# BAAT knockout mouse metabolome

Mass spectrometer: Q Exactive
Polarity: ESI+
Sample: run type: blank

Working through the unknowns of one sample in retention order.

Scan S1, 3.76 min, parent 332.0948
69.0699 272 <C5H9+>; 79.0540 95 <C6H7+>; 81.0698 245 <C6H9+>; 93.0697 204 <C7H9+>; 95.0856 102 <C7H11+>; 97.0648 149 <C6H9O+>; 97.1012 218 <C7H13+>; 111.1170 106 <C8H15+>; 121.1011 562 <C9H13+>; 139.1117 618 <C9H15O+>; 203.1276 999; 259.1896 770; 314.0841 270 <C11H17NNaO8+ loss of H2O>; 332.0935 238 <C11H19NNaO9+ (precursor)>
What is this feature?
[M+Na]+ of C11H19NO9; best candidate, uncertain: N-acetylneuraminate, CC(=O)NC1C(O)CC(O)(C(=O)O)OC1C(O)C(O)CO. Another ion of the same compound would help confirm this. Confidence 0.64.

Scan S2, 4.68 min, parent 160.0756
56.9425 74; 69.0698 199; 72.9371 84; 86.0964 81; 90.9480 49; 113.9636 290; 114.0911 130; 117.0574 118 <C8H7N+•>; 118.0650 999 <C8H8N+ loss of C2H2O>; 130.0656 116 <C9H8N+ loss of CH2O>; 131.0733 77; 131.9742 265; 132.0808 350 <C9H10N+ loss of CO>; 160.0752 185 <C10H10NO+ (precursor)>
Which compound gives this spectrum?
[M+H]+ of C10H9NO; best candidate, uncertain: Indole-3-acetaldehyde, O=CCc1c[nH]c2ccccc12. Confidence 0.57.
Ranked candidates for C10H9NO [M+H]+: Indole-3-acetaldehyde, O=CCc1c[nH]c2ccccc12: 0.57 | something else: 0.43

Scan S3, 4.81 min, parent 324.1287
60.0445 219 <C2H6NO+>; 96.0442 117 <C5H6NO+>; 110.0601 114 <C6H8NO+>; 121.0282 958 <C7H5O2+>; 122.0598 113 <C7H8NO+>; 138.0549 108 <C7H8NO2+>; 151.0385 189 <C8H7O3+>; 167.0339 344 <C8H7O4+>; 179.0340 163 <C9H7O4+>; 196.0600 112 <C9H10NO4+>; 197.0442 324 <C9H9O5+>; 215.0549 108 <C9H11O6+>; 256.0797 127; 274.0919 999 <C11H16NO7+ loss of CH6O2>
Identity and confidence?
Tentatively COC1(C(=O)O)CC(O)C(NC(C)=O)C(C(O)C(O)CO)O1 or a related isomer (C12H21NO9, [M+H]+). Confidence 0.51.
Ranked candidates for C12H21NO9 [M+H]+: COC1(C(=O)O)CC(O)C(NC(C)=O)C(C(O)C(O)CO)O1: 0.39 | COC(CO)C(O)C1OC(O)(C(=O)O)CC(O)C1NC(C)=O: 0.09 | COCC(O)C(O)C1OC(O)(C(=O)O)CC(O)C1NC(C)=O: 0.04 | something else: 0.48

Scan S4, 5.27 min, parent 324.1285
60.0445 209 <C2H6NO+>; 95.0490 127 <C6H7O+>; 110.0599 107 <C6H8NO+>; 121.0282 999 <C7H5O2+>; 122.0596 109 <C7H8NO+>; 123.0440 143 <C7H7O2+>; 150.0549 110 <C8H8NO2+>; 151.0389 193 <C8H7O3+>; 167.0336 388 <C8H7O4+>; 179.0335 209 <C9H7O4+>; 197.0449 279 <C9H9O5+>; 232.0813 102 <C9H14NO6+ loss of C3H8O3>; 256.0809 115 <C11H14NO6+ loss of CH8O3>; 274.0914 857 <C11H16NO7+ loss of CH6O2>
Best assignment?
Tentatively COC1(C(=O)O)CC(O)C(NC(C)=O)C(C(O)C(O)CO)O1 or a related isomer (C12H21NO9, [M+H]+). Likely class: Organooxygen compounds. Confidence 0.51.
Ranked candidates for C12H21NO9 [M+H]+: COC1(C(=O)O)CC(O)C(NC(C)=O)C(C(O)C(O)CO)O1: 0.39 | COC(CO)C(O)C1OC(O)(C(=O)O)CC(O)C1NC(C)=O: 0.09 | COCC(O)C(O)C1OC(O)(C(=O)O)CC(O)C1NC(C)=O: 0.04 | something else: 0.48

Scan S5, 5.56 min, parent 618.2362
65.9252 49; 95.0856 48 <C7H11+>; 148.0037 999; 216.1971 57; 351.8326 55; 360.2107 72; 395.2546 279; 445.8963 56; 464.2702 60; 484.2467 122; 502.2563 296; 520.2699 529 <C26H43NNaO6S+ loss of H2O4S>; 538.2808 184 <C26H45NNaO7S+ loss of SO3>; 607.3365 57
Annotation?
Tentatively 3-Sulfocholyltaurine, CC(CCC(=O)NCCS(=O)(=O)O)C1CCC2C3C(O)CC4CC(OS(=O)(=O)O)CCC4(C)C3CC(O)C12C or a related isomer (C26H45NO10S2, [M+Na]+). Confidence 0.51.
Ranked candidates for C26H45NO10S2 [M+Na]+: 3-Sulfocholyltaurine, CC(CCC(=O)NCCS(=O)(=O)O)C1CCC2C3C(O)CC4CC(OS(=O)(=O)O)CCC4(C)C3CC(O)C12C: 0.13 | CC(CCC(=O)NCCS(=O)(=O)O)C1CCC2C3C(OS(=O)(=O)O)CC4CC(O)CCC4(C)C3CC(O)C12C: 0.09 | CC(CCC(=O)NCCS(=O)(=O)O)C1CCC2C3C(OS(=O)(=O)O)C(O)C4CC(O)CCC4(C)C3CCC12C: 0.07 | something else: 0.71

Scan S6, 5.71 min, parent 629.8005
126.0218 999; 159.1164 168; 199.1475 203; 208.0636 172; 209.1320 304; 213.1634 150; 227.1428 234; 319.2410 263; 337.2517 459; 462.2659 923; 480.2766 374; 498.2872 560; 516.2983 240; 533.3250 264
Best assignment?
Low-mass fragments fit 159.1164 C12H15+. No confident formula. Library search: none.

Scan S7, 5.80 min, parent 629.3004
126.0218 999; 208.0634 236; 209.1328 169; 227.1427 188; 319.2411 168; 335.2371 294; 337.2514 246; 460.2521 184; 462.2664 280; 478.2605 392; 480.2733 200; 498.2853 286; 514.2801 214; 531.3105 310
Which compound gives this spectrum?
No confident formula. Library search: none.

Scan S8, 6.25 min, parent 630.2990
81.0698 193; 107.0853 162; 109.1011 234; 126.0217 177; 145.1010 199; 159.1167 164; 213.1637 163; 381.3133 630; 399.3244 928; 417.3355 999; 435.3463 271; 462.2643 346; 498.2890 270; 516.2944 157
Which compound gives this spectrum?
Low-mass fragments fit 159.1167 C12H15+, 145.1010 C11H13+, 109.1011 C8H13+, 107.0853 C8H11+, 81.0698 C6H9+. No confident formula. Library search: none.

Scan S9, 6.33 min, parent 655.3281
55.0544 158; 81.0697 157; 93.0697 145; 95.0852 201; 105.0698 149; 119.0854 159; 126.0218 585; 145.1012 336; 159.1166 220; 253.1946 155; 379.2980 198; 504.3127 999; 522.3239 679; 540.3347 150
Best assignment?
Low-mass fragments fit 159.1166 C12H15+, 145.1012 C11H13+, 119.0854 C9H11+, 105.0698 C8H9+, 95.0852 C7H11+, 93.0697 C7H9+, 81.0697 C6H9+, 55.0544 C4H7+. No confident formula. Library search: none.

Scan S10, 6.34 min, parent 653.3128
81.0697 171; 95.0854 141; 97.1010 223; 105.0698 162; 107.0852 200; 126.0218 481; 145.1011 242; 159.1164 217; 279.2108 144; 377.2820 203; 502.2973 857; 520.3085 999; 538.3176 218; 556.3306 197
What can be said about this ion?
Low-mass fragments fit 159.1164 C12H15+, 145.1011 C11H13+, 107.0852 C8H11+, 105.0698 C8H9+, 97.1010 C7H13+, 95.0854 C7H11+, 81.0697 C6H9+. No confident formula. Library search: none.

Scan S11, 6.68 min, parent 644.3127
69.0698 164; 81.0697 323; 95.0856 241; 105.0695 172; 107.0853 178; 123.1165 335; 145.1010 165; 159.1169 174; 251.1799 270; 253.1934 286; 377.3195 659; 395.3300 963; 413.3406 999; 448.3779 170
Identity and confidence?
Low-mass fragments fit 159.1169 C12H15+, 145.1010 C11H13+, 123.1165 C9H15+, 107.0853 C8H11+, 105.0695 C8H9+, 95.0856 C7H11+, 81.0697 C6H9+, 69.0698 C5H9+. Ranked ion formulas (unconfirmed): C38H47NO6P+ 0.15. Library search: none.

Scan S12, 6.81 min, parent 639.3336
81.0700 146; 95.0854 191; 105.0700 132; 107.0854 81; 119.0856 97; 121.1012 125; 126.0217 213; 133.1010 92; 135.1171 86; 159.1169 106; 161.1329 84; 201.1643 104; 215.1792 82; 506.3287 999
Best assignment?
Ion formula probably C29H53NO12P+. The selected precursor is its M+1 isotope peak.

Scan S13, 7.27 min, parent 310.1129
60.0445 259 <C2H6NO+>; 68.0494 156 <C4H6N+>; 84.0442 173 <C4H6NO+>; 112.0390 174 <C5H6NO2+>; 121.0283 999 <C7H5O2+>; 130.0497 182 <C5H8NO3+>; 136.0392 163 <C7H6NO2+>; 151.0389 185 <C8H7O3+>; 167.0334 410 <C8H7O4+>; 179.0337 172 <C9H7O4+>; 197.0446 226 <C9H9O5+>; 256.0804 167 <C11H14NO6+ loss of 3 H2O>; 274.0916 838 <C11H16NO7+ loss of 2 H2O>; 292.1017 175 <C11H18NO8+ loss of H2O>
Best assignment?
[M+H]+ of C11H19NO9; probably N-acetylneuraminate, CC(=O)NC1C(O)CC(O)(C(=O)O)OC1C(O)C(O)CO or a near isomer. Confidence 0.76.
Ranked candidates for C11H19NO9 [M+H]+: N-acetylneuraminate, CC(=O)NC1C(O)CC(O)(C(=O)O)OC1C(O)C(O)CO: 0.34 | Aceneuramic acid, CC(=O)NC(C(O)CC(=O)C(=O)O)C(O)C(O)C(O)CO: 0.06 | something else: 0.60

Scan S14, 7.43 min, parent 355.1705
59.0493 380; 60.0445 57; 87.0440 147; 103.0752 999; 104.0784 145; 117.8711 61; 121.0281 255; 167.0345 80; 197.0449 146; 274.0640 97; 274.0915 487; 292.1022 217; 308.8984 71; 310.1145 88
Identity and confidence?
Low-mass fragments fit 103.0752 C5H11O2+, 87.0440 C4H7O2+, 60.0445 C2H6NO+, 59.0493 C3H7O+. No confident formula. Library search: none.

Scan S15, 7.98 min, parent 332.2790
67.0543 131 <C5H7+>; 69.0698 206 <C5H9+>; 81.0696 188 <C6H9+>; 93.0697 130 <C7H9+>; 121.1012 352 <C9H13+>; 139.1115 276 <C9H15O+>; 190.9295 106; 203.1275 603 <C10H19O4+>; 210.0720 117; 259.1903 450 <C14H27O4+ loss of C4H11N>; 272.0740 218; 314.0844 999; 315.2526 113 <C18H35O4+ loss of NH3>; 325.9851 108
What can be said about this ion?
Composition C18H38NO4+; not identified further. Confidence 0.99.

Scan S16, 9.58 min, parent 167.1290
94.0523 132 <C5H6N2+•>; 109.0760 225 <C6H9N2+ loss of C2H6N2>; 110.0711 97 <C5H8N3+ loss of C3H7N>; 110.0838 125; 111.0551 107; 121.0840 103; 124.0868 102 <C6H10N3+ loss of C2H5N>; 125.0709 310; 125.0820 999 <C5H9N4+ loss of C3H6>; 126.0787 107; 134.0711 317; 135.0790 468 <C7H9N3+•>; 150.1024 135 <C8H12N3+ loss of NH3>; 167.1288 132 <C8H15N4+ (precursor)>
Annotation?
Ion C8H15N4+, likely [M+H]+ of C8H14N4; structure open. Confidence 0.82.
